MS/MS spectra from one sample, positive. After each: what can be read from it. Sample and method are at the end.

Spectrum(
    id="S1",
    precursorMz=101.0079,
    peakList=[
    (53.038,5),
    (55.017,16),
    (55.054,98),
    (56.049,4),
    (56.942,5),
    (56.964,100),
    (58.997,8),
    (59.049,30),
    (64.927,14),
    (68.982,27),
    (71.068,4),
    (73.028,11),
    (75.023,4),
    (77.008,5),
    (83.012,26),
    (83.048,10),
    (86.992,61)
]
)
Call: Losses from the precursor: CH4O to 68.982. RT 121 s.

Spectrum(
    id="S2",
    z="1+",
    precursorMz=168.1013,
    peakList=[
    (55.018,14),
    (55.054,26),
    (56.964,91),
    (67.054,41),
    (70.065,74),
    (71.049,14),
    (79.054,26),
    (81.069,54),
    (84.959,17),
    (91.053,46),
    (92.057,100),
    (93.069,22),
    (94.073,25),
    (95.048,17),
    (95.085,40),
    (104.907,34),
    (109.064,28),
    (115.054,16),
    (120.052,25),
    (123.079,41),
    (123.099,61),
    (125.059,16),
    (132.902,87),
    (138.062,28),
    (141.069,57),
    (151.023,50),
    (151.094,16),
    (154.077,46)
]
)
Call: Tentative composition C9H14NO2+. Some main peaks are unassigned, so the spectrum may be mixed. RT 124 s.

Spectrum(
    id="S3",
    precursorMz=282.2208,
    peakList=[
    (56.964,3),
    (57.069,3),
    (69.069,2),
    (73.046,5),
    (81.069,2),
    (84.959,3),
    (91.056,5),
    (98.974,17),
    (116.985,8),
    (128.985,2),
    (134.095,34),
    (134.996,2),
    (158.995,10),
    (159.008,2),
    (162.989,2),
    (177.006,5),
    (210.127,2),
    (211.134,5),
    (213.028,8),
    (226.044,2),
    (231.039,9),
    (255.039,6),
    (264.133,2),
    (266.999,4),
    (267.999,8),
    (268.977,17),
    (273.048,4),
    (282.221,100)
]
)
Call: The ion is C20H28N+. RT 121 s.

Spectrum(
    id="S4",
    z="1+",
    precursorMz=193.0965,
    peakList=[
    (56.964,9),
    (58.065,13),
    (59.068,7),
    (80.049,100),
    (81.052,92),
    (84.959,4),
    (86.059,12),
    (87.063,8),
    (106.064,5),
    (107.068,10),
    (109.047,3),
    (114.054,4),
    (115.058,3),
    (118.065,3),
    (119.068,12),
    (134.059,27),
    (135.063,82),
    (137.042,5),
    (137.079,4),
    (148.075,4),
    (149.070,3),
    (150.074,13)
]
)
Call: [M+H]+ of C10H12N2O2, probably 3-Hydroxycotinine, CN1C(=O)C(O)CC1c1cccnc1. Some main peaks are unassigned, so the spectrum may be mixed. RT 123 s.

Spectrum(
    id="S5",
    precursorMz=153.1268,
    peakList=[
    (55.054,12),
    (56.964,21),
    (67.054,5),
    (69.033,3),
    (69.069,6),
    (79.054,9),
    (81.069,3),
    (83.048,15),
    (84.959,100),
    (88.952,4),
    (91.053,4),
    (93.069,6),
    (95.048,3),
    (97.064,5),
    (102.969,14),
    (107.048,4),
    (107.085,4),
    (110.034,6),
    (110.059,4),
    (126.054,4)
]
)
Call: Likely formula C10H16O ([M+H]+, ion C10H17O+). Some main peaks are unassigned, so the spectrum may be mixed. RT 121 s.

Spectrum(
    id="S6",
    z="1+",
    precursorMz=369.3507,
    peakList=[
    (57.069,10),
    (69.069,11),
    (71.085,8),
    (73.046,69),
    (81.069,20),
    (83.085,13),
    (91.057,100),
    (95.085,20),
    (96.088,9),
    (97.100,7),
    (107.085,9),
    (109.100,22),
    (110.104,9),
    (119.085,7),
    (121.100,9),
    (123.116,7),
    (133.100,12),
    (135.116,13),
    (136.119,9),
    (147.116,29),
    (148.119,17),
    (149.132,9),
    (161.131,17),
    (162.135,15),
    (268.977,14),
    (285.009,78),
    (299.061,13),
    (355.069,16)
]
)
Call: Tentative composition C27H45+. A better scan would help confirm this. Some main peaks are unassigned, so the spectrum may be mixed. RT 127 s.

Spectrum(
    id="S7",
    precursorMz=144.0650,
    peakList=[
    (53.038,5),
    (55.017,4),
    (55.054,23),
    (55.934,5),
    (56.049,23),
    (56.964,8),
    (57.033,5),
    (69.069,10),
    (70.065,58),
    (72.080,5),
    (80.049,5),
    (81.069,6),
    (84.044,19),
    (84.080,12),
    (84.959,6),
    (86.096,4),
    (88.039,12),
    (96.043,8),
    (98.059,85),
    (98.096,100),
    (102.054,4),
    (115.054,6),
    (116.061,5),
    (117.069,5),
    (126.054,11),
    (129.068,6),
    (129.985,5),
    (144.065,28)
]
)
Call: The ion is C6H10NO3+. (p = 0.95). RT 124 s.
Peaks: 144.065 precursor; 126.054 C6H8NO2+ (H2O lost); 102.054 C4H8NO2+ (C2H2O lost); 98.059 C5H8NO+ (CH2O2 lost); 96.043 C5H6NO+ (CH4O2 lost); 88.039 C3H6NO2+ (C3H4O lost); 84.044 C4H6NO+ (C2H4O2 lost); 80.049 C5H6N+ (CH2O2 + H2O lost); 72.080 C4H10N+ (C2O3 lost); 70.065 C4H8N+ (C2H2O3 lost); 69.069 C5H9+ (CHNO3 lost); 57.033 C3H5O+ (C3H5NO2 lost); 56.049 C3H6N+ (C3H4O3 lost); 55.054 C4H7+ (C2H3NO3 lost); 55.017 C3H3O+ (C3H7NO2 lost); 53.038 C4H5+ (C2H5NO3 lost)

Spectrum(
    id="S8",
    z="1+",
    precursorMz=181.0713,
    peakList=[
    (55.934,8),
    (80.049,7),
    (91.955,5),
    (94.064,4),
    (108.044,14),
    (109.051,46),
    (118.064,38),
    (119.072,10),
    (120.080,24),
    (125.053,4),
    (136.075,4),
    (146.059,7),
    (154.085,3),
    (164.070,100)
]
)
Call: Tentative composition C7H9N4O2+. RT 122 s.

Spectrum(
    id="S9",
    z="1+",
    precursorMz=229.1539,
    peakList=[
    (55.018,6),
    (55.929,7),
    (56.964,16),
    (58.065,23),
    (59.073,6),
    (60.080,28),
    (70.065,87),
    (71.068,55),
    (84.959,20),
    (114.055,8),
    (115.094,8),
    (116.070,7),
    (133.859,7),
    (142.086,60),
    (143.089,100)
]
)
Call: The ion is C11H21N2O3+. Class: Carboxylic acids and derivatives. (p = 0.95). RT 126 s.
Peaks: 142.086 C7H12NO2+ (C4H9NO lost); 116.070 C5H10NO2+; 70.065 C4H8N+; 60.080 C3H10N+; 58.065 C3H8N+; 55.018 C3H3O+

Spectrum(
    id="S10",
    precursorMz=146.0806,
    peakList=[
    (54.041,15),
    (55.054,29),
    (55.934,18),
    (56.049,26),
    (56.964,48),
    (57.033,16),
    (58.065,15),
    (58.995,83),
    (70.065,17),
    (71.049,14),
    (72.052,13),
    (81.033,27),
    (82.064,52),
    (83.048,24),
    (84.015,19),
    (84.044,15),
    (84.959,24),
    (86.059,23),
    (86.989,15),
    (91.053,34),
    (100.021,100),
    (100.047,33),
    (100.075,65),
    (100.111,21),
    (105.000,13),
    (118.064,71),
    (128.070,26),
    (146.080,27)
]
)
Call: The ion is C6H12NO3+. A better scan would help confirm this. Some main peaks are unassigned, so the spectrum may be mixed. RT 121 s.

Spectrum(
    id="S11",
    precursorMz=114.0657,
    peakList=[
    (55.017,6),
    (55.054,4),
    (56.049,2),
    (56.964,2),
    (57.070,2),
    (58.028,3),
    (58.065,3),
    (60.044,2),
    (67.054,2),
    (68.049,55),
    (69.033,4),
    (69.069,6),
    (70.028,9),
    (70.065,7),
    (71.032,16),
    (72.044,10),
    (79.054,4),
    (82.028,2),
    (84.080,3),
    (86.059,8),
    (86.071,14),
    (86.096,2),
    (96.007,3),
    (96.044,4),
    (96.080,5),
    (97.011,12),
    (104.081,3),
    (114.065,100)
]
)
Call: Likely formula C4H7N3O ([M+H]+, ion C4H8N3O+). RT 121 s.

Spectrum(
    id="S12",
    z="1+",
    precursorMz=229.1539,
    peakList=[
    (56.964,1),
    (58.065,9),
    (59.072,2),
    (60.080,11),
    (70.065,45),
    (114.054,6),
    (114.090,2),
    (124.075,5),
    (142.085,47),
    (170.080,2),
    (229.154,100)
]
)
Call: Tentatively Tmap, CC(C(=O)N1CCCC1C(=O)[O-])[N+](C)(C)C (C11H21N2O3, [M]+). (p = 0.70). RT 126 s.
Peaks: 229.154 precursor; 170.080 C8H12NO3+ (C3H9N lost); 142.085 C7H12NO2+ (C4H9NO lost); 124.075 C7H10NO+; 114.090 C6H12NO+; 114.054 C5H8NO2+; 70.065 C4H8N+; 60.080 C3H10N+; 58.065 C3H8N+
Possible structures for C11H20N2O3 [M]+ (probability): Tmap, CC(C(=O)N1CCCC1C(=O)[O-])[N+](C)(C)C: 70%; none of these: 30%

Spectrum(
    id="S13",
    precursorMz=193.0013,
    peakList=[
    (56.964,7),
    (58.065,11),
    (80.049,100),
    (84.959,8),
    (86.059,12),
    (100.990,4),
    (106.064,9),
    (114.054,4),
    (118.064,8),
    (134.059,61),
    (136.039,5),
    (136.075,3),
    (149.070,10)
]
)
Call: Reads as calcium adduct ion (CaC4H9O6+). A better scan would help confirm this. (p = 0.76). RT 126 s.

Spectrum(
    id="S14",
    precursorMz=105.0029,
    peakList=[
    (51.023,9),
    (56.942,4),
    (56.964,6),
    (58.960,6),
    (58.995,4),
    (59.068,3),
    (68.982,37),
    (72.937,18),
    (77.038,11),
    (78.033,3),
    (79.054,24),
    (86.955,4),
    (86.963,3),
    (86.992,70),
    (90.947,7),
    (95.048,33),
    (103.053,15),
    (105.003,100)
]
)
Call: Losses from the precursor: H2O to 86.992, 2 H2O to 68.982. RT 124 s.

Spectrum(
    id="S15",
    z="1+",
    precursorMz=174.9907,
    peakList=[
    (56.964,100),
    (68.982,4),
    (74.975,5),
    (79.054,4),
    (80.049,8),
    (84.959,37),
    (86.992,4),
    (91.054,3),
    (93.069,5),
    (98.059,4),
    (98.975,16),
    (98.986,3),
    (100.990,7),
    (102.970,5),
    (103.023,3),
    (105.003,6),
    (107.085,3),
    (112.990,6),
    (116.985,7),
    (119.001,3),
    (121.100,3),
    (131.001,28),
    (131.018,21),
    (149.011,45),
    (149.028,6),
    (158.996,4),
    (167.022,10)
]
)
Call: Likely metal adduct ion. (p = 0.65). RT 126 s.

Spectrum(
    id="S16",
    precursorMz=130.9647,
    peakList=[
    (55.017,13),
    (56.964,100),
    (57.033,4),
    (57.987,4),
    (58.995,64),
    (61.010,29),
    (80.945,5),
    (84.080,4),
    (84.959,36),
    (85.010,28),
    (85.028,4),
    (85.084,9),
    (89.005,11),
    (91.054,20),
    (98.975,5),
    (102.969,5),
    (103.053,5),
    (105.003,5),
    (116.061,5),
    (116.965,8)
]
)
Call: Likely inorganic or metal-containing ion. A better scan would help confirm this. (p = 0.78). RT 121 s.

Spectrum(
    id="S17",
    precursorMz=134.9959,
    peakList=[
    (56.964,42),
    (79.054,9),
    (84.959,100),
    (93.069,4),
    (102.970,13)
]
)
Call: Reads as calcium adduct ion (CaC2H7O4+). (p = 0.78). RT 122 s.

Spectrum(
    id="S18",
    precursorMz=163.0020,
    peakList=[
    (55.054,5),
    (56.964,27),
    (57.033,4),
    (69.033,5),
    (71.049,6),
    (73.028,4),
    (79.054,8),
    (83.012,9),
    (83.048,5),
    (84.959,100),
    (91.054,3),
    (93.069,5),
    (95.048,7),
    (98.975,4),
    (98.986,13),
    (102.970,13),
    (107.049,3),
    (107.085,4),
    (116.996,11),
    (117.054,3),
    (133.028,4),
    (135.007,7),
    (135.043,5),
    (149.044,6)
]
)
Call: Reads as calcium adduct ion (CaC2H7N2O4+). (p = 0.62). RT 124 s.

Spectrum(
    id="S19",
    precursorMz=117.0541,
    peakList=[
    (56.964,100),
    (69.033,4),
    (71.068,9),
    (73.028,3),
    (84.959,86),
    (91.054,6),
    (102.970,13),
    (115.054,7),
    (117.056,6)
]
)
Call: Tentative composition C5H9O3+. The call may need more than this one scan. Some main peaks are unassigned, so the spectrum may be mixed. RT 126 s.

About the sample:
Organism: Homo sapiens
Mass spectrometer: Orbitrap Fusion Lumos
Sample metadata: material: plasma (NIST SRM 1950); method: C18 HSS T3, positive mode; extract: cold ethanol protein precipitation
Study: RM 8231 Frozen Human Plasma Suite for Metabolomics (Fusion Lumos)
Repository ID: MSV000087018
